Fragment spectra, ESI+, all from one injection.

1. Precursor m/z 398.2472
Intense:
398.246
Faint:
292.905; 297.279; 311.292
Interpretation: The ion is C26H33NNaO+. Another ion of the same compound would help confirm this. Observed at 449 s.

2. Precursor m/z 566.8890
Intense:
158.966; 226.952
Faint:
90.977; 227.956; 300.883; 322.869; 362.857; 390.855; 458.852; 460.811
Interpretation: Likely inorganic or metal-containing ion. Confidence 0.80. Observed at 559 s.

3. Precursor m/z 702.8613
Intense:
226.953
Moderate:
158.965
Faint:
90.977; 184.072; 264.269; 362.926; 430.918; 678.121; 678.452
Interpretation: Likely salt cluster ion: C7H14O21P2Na9+. This scan alone may not settle the call. Confidence 0.80. Observed at 597 s.

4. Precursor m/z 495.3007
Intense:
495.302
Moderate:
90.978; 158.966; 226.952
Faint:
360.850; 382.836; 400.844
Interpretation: The ion is C29H45NaO3P+. Another ion of the same compound would help confirm this. Observed at 554 s.

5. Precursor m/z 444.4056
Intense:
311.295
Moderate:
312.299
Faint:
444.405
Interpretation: Best ion formula, uncertain: C26H54NO4+. Confidence 0.68. Observed at 482 s.
Annotated peaks: 444.405: C26H54NO4+ precursor; 311.295: C20H39O2+
Ranked candidates for C26H54NO4 [M]+: 11% CCCCCCCCCCCCCCCCCC(=O)OCC[N+](C)(C)CCOCCO (in silico); 89% none of these

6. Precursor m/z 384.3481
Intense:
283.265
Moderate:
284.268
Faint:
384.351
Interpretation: Best ion formula, uncertain: C23H46NO3+. Confidence 0.85. Observed at 435 s.
Annotated peaks: 384.351: C23H46NO3+ precursor; 283.265: C18H35O2+

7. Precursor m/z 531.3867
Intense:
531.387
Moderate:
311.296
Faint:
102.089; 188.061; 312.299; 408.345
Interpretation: Best ion formula, uncertain: C27H56NaO8+. Likely class: Organooxygen compounds. Another ion of the same compound would help confirm this. Confidence 0.73. Observed at 457 s.
Annotated peaks: 531.387: C27H56NaO8+ precursor; 311.296: C20H39O2+

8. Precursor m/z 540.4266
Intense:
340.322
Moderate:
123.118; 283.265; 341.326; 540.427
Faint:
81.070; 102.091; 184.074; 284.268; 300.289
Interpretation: C31H58NO6+; most likely C31H57NO6 as [M+H]+. No structure assigned. Likely class: Fatty Acyls. Confidence 0.81. Observed at 445 s.
Annotated peaks: 540.427: C31H58NO6+ precursor; 340.322: C21H42NO2+; 300.289: C18H38NO2+; 283.265: C18H35O2+; 123.118: C9H15+; 102.091: C5H12NO+; 81.070: C6H9+
Ranked candidates for C31H57NO6 [M+H]+: 23% CCCCCCCCCCCCCCCC(=O)OCCN1C(C)(C)CC(OC(=O)CCC(=O)O)CC1(C)C (in silico); 77% none of these

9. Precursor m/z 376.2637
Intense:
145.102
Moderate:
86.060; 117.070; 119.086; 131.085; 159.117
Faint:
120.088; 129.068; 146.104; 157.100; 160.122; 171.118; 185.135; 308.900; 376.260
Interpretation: C26H34NO+; most likely C26H33NO as [M+H]+. No structure assigned. Confidence 0.87. Observed at 448 s.
Annotated peaks: 171.118: C13H15+; 159.117: C12H15+; 145.102: C11H13+; 131.085: C10H11+; 119.086: C9H11+; 117.070: C9H9+; 86.060: C4H8NO+

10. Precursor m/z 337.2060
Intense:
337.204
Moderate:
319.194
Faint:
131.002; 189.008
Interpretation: [M+H]+ of C19H29ClN2O; best candidate, uncertain: CN1CCN(CC(c2cccc(Cl)c2)C2(O)CCCCC2)CC1. Confidence 0.52. Observed at 480 s.
Annotated peaks: 337.204: C19H30ClN2O+ precursor; 319.194: C19H28ClN2+ (H2O lost); 131.002: C4H4ClN2O+
Ranked candidates for C19H29ClN2O [M+H]+: 52% CN1CCN(CC(c2cccc(Cl)c2)C2(O)CCCCC2)CC1; 48% none of these

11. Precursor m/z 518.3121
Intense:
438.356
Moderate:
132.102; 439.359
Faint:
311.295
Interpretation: C24H49NNaO7S+; most likely C24H49NO7S as [M+Na]+. No structure assigned. Confidence 0.89. Observed at 456 s.
Annotated peaks: 438.356: C24H49NNaO4+ (SO3 lost); 311.295: C20H39O2+; 132.102: C6H14NO2+
Ranked candidates for C24H49NO7S [M+Na]+: 21% CCCCCCCCCCCCCCCCCC(=O)OCCN(CCO)CCOS(=O)(=O)O (in silico); 79% none of these

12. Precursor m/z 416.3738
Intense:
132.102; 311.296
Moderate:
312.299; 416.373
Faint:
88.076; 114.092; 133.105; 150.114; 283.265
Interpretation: [M+H]+ of C24H49NO4; a weak lead is CCCCCCCCCCCCCCCCCC(=O)OCCN(CCO)CCO or something close to it. Likely class: Fatty Acyls. Confidence 0.63. Observed at 446 s.
Annotated peaks: 416.373: C24H50NO4+ precursor; 311.296: C20H39O2+; 283.265: C18H35O2+; 150.114: C6H16NO3+; 132.102: C6H14NO2+; 114.092: C6H12NO+; 88.076: C4H10NO+
Ranked candidates for C24H49NO4 [M+H]+: 63% CCCCCCCCCCCCCCCCCC(=O)OCCN(CCO)CCO; 37% none of these

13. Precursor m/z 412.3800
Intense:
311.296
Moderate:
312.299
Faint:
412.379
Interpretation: Best ion formula, uncertain: C25H50NO3+. Confidence 0.74. Observed at 481 s.
Annotated peaks: 412.379: C25H50NO3+ precursor; 311.296: C20H39O2+
Ranked candidates for C25H50NO3 [M]+: 24% 2-(4-methylmorpholin-4-ium-4-yl)ethyl octadecanoate, CCCCCCCCCCCCCCCCCC(=O)OCC[N+]1(C)CCOCC1; 76% none of these

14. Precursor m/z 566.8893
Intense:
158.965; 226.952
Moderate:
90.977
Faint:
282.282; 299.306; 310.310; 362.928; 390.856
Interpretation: Likely inorganic or metal-containing ion. Confidence 0.80. Observed at 584 s.

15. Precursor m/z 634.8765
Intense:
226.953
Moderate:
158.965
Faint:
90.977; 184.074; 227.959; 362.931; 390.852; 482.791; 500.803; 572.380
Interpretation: Likely inorganic or metal-containing ion. Confidence 0.80. Observed at 567 s.

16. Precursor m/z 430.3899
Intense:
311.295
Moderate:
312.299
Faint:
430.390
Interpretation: [M]+ of C25H52NO4; a weak lead is bis(2-hydroxyethyl)-methyl-(2-octadecanoyloxyethyl)azanium, CCCCCCCCCCCCCCCCCC(=O)OCC[N+](C)(CCO)CCO or something close to it. Confidence 0.62. Observed at 454 s.
Annotated peaks: 430.390: C25H52NO4+ precursor; 311.295: C20H39O2+
Ranked candidates: 62% bis(2-hydroxyethyl)-methyl-(2-octadecanoyloxyethyl)azanium, CCCCCCCCCCCCCCCCCC(=O)OCC[N+](C)(CCO)CCO as [M]+; 4% 2-(2-prop-2-enoxyethoxy)ethyl octadecanoate, C=CCOCCOCCOC(=O)CCCCCCCCCCCCCCCCC as [M+NH4]+; 3% 2-[2-[2-(methylamino)ethoxy]ethoxy]ethyl octadecanoate, CCCCCCCCCCCCCCCCCC(=O)OCCOCCOCCNC as [M+H]+; 31% none of these

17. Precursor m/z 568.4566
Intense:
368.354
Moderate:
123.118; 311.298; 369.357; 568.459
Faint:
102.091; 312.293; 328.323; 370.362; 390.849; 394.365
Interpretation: C33H62NO6+; most likely C33H61NO6 as [M+H]+. No structure assigned. Confidence 0.88. Observed at 485 s.
Annotated peaks: 568.459: C33H62NO6+ precursor; 368.354: C23H46NO2+; 328.323: C20H42NO2+; 312.293: C19H38NO2+; 311.298: C20H39O2+; 123.118: C9H15+; 102.091: C5H12NO+
Ranked candidates for C33H61NO6 [M+H]+: 22% CCCCCCCCCCCCCCCCCC(=O)OCCN1C(C)(C)CC(OC(=O)CCC(=O)O)CC1(C)C (in silico); 78% none of these

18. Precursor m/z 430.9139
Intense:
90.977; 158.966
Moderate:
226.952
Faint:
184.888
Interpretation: Likely inorganic or metal-containing ion. Confidence 0.80. Observed at 596 s.

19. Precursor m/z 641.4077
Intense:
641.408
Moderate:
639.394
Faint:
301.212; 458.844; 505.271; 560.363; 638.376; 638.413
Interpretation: Best ion formula, uncertain: C36H58NaO8+. This scan alone may not settle the call. Observed at 504 s.

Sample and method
Organism: Mus musculus
Mass spectrometer: impact
Preparation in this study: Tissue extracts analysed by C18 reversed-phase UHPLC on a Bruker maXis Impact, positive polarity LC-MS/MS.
Treatment: Trichomonas colonization
Material: uterus
Method: C18 RP-UHPLC positive maXis Impact
Tags: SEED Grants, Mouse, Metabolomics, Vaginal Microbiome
